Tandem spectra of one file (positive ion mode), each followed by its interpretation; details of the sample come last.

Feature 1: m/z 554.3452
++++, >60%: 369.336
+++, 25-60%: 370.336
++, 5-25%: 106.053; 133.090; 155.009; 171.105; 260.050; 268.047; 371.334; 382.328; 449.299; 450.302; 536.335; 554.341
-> Likely the lipid LPS 20:0 (C26H52NO9P, [M+H]+). RT 8.7 min.
Annotated peaks: 554.341 = C26H53NO9P+ precursor; 536.335 = C26H51NO8P+; 369.336 = C23H45O3+; 171.105 = C12H13N+•

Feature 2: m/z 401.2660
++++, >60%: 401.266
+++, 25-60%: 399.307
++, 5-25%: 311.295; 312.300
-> Tentative composition C23H38NaO4+. A better scan would help confirm this. RT 8.7 min.

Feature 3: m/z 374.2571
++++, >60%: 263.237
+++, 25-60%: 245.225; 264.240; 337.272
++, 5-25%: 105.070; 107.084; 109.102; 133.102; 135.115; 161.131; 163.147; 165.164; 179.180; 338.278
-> Tentative composition C25H32N3+. RT 8.8 min.

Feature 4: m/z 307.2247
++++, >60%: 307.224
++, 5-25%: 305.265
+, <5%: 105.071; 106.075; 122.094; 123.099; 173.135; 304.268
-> Ion formula C17H32NaO3+; adduct and structure open. This ion alone may not settle the call. RT 8.8 min.

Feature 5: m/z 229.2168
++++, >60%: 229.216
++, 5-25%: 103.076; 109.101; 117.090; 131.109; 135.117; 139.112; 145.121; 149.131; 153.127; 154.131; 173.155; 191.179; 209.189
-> Ion formula C14H29O2+; adduct and structure open. A better scan would help confirm this. RT 8.9 min.

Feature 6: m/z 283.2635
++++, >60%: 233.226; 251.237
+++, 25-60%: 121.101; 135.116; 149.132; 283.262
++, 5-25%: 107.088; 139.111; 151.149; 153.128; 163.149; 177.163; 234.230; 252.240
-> A weak lead: FA 17:1 methyl ester, C18H34O2, [M+H]+. RT 9.0 min.
Annotated peaks: 283.262 = C18H35O2+ precursor; 251.237 = C17H31O+; 233.226 = C17H29+; 153.128 = C10H17O+; 151.149 = C11H19+; 149.132 = C11H17+; 139.111 = C9H15O+; 135.116 = C10H15+; 121.101 = C9H13+

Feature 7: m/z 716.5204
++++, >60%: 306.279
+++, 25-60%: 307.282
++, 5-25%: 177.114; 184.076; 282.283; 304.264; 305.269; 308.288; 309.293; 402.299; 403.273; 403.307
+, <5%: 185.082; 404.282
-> [M+H]+ of C39H74NO8P; a weak lead is LNAPE 16:0/N-18:2, CCCCCC=CCC=CCCCCCCCC(=O)NCCOP(=O)(O)OCC(O)COC(=O)CCCCCCCCCCCCCCC or something close to it. A better scan would help confirm this. RT 9.1 min.
Structure candidates for C39H74NO8P [M+H]+, most likely first: LNAPE 16:0/N-18:2, CCCCCC=CCC=CCCCCCCCC(=O)NCCOP(=O)(O)OCC(O)COC(=O)CCCCCCCCCCCCCCC 0.64; CCCCCC=CCC=CCCCCCCCC(=O)NCCOP(=O)(O)OCC(COCCCCCCCCCCCCCC)OC(C)=O 0.06; CCCCCC=CCC=CCCCCCCCC(=O)NCCOP(=O)(O)OCC(COCCCCCCCCCCC(C)C)OC(=O)CC 0.03; other 0.27
Annotated peaks: 306.279 = C20H36NO+; 305.269 = C17H37O4+; 304.264 = C20H34NO+; 185.082 = C9H13O4+; 184.076 = C12H10NO+

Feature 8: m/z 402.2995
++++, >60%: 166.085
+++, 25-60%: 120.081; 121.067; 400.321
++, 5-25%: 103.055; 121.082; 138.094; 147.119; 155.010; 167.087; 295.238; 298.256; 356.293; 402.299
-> A weak lead: FA 16:1 amide of phenylalanine, C25H39NO3, [M+H]+. A better scan would help confirm this. RT 9.2 min.
Annotated peaks: 402.299 = C25H40NO3+ precursor; 356.293 = C24H38NO+; 166.085 = C9H12NO2+; 120.081 = C8H10N+; 103.055 = C8H7+

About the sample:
Species: Homo sapiens
Instrument: maXis
Study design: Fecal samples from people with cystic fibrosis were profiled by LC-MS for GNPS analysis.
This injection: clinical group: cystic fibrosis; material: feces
Dataset: CF Fecal study
Repository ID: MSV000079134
